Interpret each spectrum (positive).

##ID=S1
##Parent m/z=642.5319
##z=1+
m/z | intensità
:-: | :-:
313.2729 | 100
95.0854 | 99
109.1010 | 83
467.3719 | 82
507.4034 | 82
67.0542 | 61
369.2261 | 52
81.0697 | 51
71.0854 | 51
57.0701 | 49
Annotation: Best ion formula, uncertain: C37H72NO7+. Observed at 9.8 min.
Fragment ions: m/z 57.0701 C4H9+; m/z 67.0542 C5H7+; m/z 71.0854 C5H11+; m/z 81.0697 C6H9+; m/z 95.0854 C7H11+; m/z 109.1010 C8H13+; m/z 313.2729 C19H37O3+; m/z 467.3719 C28H51O5+

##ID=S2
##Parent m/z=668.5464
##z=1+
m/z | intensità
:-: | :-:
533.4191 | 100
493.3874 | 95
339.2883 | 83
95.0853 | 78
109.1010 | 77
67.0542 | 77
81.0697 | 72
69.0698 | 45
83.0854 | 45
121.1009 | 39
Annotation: Best ion formula, uncertain: C39H74NO7+. Observed at 9.8 min.
Fragment ions: m/z 67.0542 C5H7+; m/z 69.0698 C5H9+; m/z 81.0697 C6H9+; m/z 83.0854 C6H11+; m/z 95.0853 C7H11+; m/z 109.1010 C8H13+; m/z 121.1009 C9H13+; m/z 339.2883 C21H39O3+; m/z 493.3874 C30H53O5+

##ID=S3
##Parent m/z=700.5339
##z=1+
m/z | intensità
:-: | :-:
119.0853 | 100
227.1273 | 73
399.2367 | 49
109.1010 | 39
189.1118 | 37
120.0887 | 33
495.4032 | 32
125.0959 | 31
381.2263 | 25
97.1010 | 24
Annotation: Best ion formula, uncertain: C39H74NO9+. This ion alone may not settle the call. Observed at 9.9 min.
Fragment ions: m/z 97.1010 C7H13+; m/z 109.1010 C8H13+; m/z 119.0853 C9H11+; m/z 125.0959 C8H13O+; m/z 189.1118 C9H17O4+; m/z 227.1273 C12H19O4+; m/z 381.2263 C21H33O6+; m/z 399.2367 C21H35O7+; m/z 495.4032 C30H55O5+

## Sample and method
Mass spectrometer: Q Exactive
Preparation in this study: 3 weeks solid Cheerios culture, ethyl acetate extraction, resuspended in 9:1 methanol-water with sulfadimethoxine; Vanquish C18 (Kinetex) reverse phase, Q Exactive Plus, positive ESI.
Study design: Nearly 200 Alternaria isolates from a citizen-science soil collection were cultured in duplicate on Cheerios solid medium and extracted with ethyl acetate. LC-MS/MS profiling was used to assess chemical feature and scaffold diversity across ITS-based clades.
Sample: material: fungal culture extract; time: 3 weeks; extract: ethyl acetate; run type: medium control; method: C18 reverse phase, positive ESI, Q Exactive
Data set: Chemical and Genetic Fungal Diversity
